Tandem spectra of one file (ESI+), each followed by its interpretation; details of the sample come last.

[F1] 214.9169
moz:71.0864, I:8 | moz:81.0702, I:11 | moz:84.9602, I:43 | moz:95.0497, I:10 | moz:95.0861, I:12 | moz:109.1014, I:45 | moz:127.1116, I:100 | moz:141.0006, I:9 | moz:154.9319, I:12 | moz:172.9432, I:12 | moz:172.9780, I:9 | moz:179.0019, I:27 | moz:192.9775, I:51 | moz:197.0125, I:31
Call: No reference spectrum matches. No formula scored well. Elutes at 1.4 min.

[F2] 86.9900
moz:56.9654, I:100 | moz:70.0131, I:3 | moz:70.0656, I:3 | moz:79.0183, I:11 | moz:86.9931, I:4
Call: Likely inorganic or metal-containing ion. Estimated probability 0.80. Elutes at 1.3 min.

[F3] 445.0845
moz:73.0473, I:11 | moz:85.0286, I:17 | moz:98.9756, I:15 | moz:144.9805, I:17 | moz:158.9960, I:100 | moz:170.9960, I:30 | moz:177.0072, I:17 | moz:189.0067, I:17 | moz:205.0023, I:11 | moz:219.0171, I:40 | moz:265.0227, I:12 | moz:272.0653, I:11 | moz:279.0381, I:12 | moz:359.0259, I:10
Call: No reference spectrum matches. No formula scored well. Neutral losses: C6H12O6 to 265.0227. Fragments with one fitting formula: 85.0286 C4H5O2+. Elutes at 1.5 min.

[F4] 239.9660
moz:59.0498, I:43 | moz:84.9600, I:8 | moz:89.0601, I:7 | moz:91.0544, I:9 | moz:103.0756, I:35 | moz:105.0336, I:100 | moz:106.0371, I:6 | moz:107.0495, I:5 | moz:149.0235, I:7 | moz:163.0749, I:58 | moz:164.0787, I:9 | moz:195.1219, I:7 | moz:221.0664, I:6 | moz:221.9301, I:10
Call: Likely inorganic or metal-containing ion. A better scan would help confirm this. Estimated probability 0.78. Elutes at 1.4 min.

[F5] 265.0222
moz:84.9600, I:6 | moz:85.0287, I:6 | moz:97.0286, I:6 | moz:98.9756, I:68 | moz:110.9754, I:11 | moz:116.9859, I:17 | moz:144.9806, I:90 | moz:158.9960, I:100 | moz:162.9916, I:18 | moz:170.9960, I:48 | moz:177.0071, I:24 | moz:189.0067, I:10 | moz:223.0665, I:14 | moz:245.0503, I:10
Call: Probably not a sample metabolite as such: calcium adduct ion, CaC7H13O8+. Estimated probability 0.68. Elutes at 1.5 min.

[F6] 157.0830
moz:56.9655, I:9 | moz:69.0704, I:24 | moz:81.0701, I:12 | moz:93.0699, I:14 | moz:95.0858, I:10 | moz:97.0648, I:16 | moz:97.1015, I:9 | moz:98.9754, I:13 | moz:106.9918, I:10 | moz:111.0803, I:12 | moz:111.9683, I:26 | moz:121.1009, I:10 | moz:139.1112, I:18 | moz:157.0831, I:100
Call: Best ion formula, uncertain: C6H14NaO3+. Elutes at 1.4 min.

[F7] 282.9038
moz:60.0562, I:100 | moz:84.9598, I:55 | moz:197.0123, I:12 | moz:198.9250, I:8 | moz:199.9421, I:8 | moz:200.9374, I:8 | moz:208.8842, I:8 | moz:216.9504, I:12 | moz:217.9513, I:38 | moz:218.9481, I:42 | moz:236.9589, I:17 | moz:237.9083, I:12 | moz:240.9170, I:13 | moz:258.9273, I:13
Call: Likely inorganic or metal-containing ion. Estimated probability 0.80. Elutes at 1.3 min.

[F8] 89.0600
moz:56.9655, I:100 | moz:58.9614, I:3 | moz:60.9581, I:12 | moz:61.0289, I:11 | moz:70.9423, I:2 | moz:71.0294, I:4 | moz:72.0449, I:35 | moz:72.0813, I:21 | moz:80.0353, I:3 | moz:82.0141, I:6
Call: Ion formula C4H9O2+; adduct and structure open. A better scan would help confirm this. Some main peaks are unassigned, so the spectrum may be mixed. Elutes at 1.3 min.

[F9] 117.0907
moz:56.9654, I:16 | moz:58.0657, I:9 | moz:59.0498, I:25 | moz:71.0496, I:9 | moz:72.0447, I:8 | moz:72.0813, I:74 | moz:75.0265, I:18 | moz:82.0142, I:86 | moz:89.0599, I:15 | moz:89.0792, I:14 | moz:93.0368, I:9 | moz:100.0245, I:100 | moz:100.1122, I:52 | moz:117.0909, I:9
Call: Best ion formula, uncertain: C6H13O2+. Some main peaks are unassigned, so the spectrum may be mixed. Elutes at 1.4 min.

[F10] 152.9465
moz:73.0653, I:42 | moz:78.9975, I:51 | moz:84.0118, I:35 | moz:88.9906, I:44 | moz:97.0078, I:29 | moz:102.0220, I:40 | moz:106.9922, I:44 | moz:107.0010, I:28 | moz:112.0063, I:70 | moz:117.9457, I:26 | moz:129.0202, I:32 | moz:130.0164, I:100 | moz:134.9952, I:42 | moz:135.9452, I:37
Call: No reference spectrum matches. No formula scored well. Elutes at 1.3 min.

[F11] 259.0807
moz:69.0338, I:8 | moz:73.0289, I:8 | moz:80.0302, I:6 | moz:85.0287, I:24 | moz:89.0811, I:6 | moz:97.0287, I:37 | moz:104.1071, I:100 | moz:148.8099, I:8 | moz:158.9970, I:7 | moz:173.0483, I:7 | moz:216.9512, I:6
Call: Ion formula C11H15O7+; adduct and structure open. A better scan would help confirm this. Some main peaks are unassigned, so the spectrum may be mixed. Elutes at 1.5 min.

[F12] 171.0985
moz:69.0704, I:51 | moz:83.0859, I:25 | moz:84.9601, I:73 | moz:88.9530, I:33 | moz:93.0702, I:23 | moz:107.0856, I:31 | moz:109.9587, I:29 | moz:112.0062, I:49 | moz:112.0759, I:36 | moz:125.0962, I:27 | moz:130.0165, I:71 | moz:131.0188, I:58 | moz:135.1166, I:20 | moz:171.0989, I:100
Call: Best ion formula, uncertain: C7H16NaO3+. This ion alone may not settle the call. Some main peaks are unassigned, so the spectrum may be mixed. Elutes at 1.4 min.

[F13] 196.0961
moz:84.9599, I:8 | moz:89.0600, I:7, id:C4H9O2+ | moz:95.0855, I:3 | moz:110.0087, I:10 | moz:118.9422, I:3 | moz:124.0392, I:9, id:C6H6NO2+ (C4H8O lost) | moz:128.0191, I:14 | moz:155.9735, I:3 | moz:161.0116, I:13 | moz:161.0956, I:3 | moz:168.0649, I:90, id:C8H10NO3+ (C2H4 lost) | moz:169.0680, I:4 | moz:179.0219, I:3 | moz:196.0965, I:100, id:C10H14NO3+ (precursor)
Call: C10H14NO3+; most likely C10H14NO3 as [M]+. No structure assigned. Estimated probability 0.88. Elutes at 1.3 min.
Ranked candidates for C10H14NO3 [M]+: CCOC(=O)c1ccc[n+](CCO)c1 (in silico), p=13%; CCOC(=O)c1cc[n+](CCO)cc1 (in silico), p=7%; other, p=80%

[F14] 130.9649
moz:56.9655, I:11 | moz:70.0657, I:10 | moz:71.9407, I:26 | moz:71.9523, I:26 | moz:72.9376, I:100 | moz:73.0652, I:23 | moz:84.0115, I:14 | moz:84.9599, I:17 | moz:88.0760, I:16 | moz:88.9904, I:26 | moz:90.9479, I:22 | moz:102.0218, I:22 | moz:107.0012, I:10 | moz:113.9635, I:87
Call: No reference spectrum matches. No formula scored well. Neutral losses: CH2O2 to 84.9599, C2H2O3 to 56.9655. Elutes at 1.3 min.

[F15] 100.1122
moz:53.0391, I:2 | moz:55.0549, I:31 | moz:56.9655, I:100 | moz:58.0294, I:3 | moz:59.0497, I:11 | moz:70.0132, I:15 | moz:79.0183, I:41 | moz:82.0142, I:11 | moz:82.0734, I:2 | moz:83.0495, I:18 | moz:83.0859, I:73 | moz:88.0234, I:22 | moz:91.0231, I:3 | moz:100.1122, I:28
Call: Ion formula C6H14N+; adduct and structure open. Elutes at 1.4 min.

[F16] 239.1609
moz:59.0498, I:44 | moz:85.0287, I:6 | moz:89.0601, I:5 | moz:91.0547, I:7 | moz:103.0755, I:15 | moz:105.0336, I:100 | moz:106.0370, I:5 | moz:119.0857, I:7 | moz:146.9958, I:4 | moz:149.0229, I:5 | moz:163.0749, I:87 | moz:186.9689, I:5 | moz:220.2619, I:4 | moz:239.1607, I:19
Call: Best ion formula, uncertain: C12H24NaO3+. The call may need more than this one scan. Elutes at 1.5 min.

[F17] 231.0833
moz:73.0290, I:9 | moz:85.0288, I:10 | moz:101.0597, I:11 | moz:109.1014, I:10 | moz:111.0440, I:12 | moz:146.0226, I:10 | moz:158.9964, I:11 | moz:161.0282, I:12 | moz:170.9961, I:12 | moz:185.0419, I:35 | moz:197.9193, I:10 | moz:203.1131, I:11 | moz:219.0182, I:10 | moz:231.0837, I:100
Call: Ion formula C8H16NaO6+; adduct and structure open. A better scan would help confirm this. Elutes at 1.6 min.

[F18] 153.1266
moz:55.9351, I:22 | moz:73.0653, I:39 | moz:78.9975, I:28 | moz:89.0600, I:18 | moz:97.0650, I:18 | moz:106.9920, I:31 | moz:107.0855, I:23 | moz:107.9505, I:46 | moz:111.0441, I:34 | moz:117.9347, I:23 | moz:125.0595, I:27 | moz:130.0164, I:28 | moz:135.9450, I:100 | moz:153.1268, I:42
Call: Ion formula C10H17O+; adduct and structure open. Some main peaks are unassigned, so the spectrum may be mixed. Elutes at 1.4 min.

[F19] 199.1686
moz:55.0548, I:6, id:C4H7+ | moz:69.0704, I:100, id:C5H9+ | moz:74.0969, I:16 | moz:81.0704, I:4 | moz:83.0859, I:8, id:C6H11+ | moz:84.9600, I:6 | moz:96.9612, I:8 | moz:111.1168, I:49, id:C8H15+ (C4H8O2 lost) | moz:114.9717, I:6 | moz:128.9507, I:7 | moz:135.9452, I:6 | moz:158.9609, I:3 | moz:159.0503, I:8 | moz:181.0339, I:21
Call: C12H23O2+; most likely C12H22O2 as [M+H]+. No structure assigned. Estimated probability 0.88. Elutes at 1.3 min.

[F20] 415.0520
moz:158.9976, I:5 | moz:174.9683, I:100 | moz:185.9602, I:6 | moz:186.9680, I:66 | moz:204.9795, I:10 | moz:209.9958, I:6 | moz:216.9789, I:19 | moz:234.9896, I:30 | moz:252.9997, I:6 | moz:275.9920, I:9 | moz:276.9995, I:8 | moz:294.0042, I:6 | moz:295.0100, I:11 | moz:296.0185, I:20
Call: Likely inorganic or metal-containing ion. Estimated probability 0.80. Elutes at 1.5 min.

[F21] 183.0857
moz:61.0290, I:9, id:C2H5O2+ | moz:69.0340, I:90, id:C4H5O+ | moz:72.9376, I:9 | moz:83.0495, I:35, id:C5H7O+ | moz:85.0287, I:22, id:C4H5O2+ (C2H10O4 lost) | moz:98.9843, I:14 | moz:99.0441, I:9, id:C5H7O2+ (CH8O4 lost) | moz:105.0334, I:13 | moz:111.0441, I:20, id:C6H7O2+ (H8O4 lost) | moz:113.9636, I:100 | moz:129.0544, I:17, id:C6H9O3+ (3 H2O lost) | moz:131.9738, I:10 | moz:141.9581, I:23 | moz:159.9685, I:8
Call: Ion formula C6H15O6+; adduct and structure open. Estimated probability 1.00. Elutes at 1.5 min.

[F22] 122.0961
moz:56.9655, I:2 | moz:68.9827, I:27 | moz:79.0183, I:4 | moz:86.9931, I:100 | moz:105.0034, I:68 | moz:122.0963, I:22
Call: Best ion formula, uncertain: C8H12N+. A better scan would help confirm this. Some main peaks are unassigned, so the spectrum may be mixed. Elutes at 1.4 min.

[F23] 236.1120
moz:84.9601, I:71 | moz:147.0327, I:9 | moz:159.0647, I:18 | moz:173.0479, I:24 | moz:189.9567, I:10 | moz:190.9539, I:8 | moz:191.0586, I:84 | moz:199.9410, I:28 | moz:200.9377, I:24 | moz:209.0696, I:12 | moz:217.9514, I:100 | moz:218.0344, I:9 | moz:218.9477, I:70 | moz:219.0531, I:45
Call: C9H18NO6+; most likely C9H14O6 as [M+NH4]+. No structure assigned. Some main peaks are unassigned, so the spectrum may be mixed. Elutes at 1.3 min.

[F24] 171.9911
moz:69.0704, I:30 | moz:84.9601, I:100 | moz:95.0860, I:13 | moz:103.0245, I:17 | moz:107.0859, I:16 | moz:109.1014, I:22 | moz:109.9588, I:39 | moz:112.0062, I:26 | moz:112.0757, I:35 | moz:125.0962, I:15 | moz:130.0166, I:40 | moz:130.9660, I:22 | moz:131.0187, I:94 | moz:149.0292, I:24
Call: Likely inorganic or metal-containing ion. A better scan would help confirm this. Estimated probability 0.78. Elutes at 1.3 min.

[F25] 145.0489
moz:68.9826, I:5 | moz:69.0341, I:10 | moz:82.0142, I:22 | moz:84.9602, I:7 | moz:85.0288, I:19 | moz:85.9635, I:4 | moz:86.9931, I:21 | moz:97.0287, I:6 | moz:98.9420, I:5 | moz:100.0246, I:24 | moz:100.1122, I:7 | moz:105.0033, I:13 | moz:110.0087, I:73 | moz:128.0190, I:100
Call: Ion formula C6H9O4+; adduct and structure open. A better scan would help confirm this. Elutes at 1.4 min.

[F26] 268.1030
moz:98.9844, I:20 | moz:129.0030, I:10 | moz:131.0003, I:5 | moz:136.0615, I:100, id:C5H6N5+ | moz:143.0191, I:10 | moz:149.0230, I:15 | moz:158.9960, I:5 | moz:177.0901, I:6 | moz:189.0245, I:15 | moz:190.0253, I:11 | moz:195.1011, I:13, id:C9H13N3O2+• | moz:221.0329, I:14 | moz:239.0431, I:16 | moz:249.0456, I:4
Call: C10H14N5O4+; most likely C10H13N5O4 as [M+H]+. No structure assigned. Estimated probability 0.77. Elutes at 1.5 min.

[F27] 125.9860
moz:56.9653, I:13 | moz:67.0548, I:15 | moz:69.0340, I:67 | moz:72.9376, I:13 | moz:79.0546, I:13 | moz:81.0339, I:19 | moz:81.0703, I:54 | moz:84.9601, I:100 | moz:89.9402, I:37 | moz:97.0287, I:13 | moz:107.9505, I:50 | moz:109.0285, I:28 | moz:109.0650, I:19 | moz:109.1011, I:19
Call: Probably not a sample metabolite as such: calcium adduct ion, CaC3H4NO2+. A better scan would help confirm this. Estimated probability 0.77. Elutes at 1.5 min.

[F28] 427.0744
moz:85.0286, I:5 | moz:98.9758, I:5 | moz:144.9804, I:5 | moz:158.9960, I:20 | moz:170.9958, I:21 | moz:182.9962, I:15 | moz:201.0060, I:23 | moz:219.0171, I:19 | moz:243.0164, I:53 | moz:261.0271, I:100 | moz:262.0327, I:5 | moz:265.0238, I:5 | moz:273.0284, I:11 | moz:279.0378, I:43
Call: Likely metal adduct ion. Estimated probability 0.58. Elutes at 1.5 min.

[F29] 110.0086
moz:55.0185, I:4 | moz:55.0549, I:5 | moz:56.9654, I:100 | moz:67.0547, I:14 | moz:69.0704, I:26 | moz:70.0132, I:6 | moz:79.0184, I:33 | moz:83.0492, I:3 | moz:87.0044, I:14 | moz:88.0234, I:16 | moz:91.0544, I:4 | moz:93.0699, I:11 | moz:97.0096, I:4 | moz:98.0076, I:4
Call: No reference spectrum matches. No formula scored well. Elutes at 1.4 min.

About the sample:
Listed for the study as a whole: Bacteria, Fungi
Mass spectrometer: Q Exactive Plus
Preparation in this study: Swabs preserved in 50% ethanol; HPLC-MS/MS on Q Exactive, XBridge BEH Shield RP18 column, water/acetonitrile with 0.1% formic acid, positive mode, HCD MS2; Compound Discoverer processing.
Material: building material coupon swab
Setting: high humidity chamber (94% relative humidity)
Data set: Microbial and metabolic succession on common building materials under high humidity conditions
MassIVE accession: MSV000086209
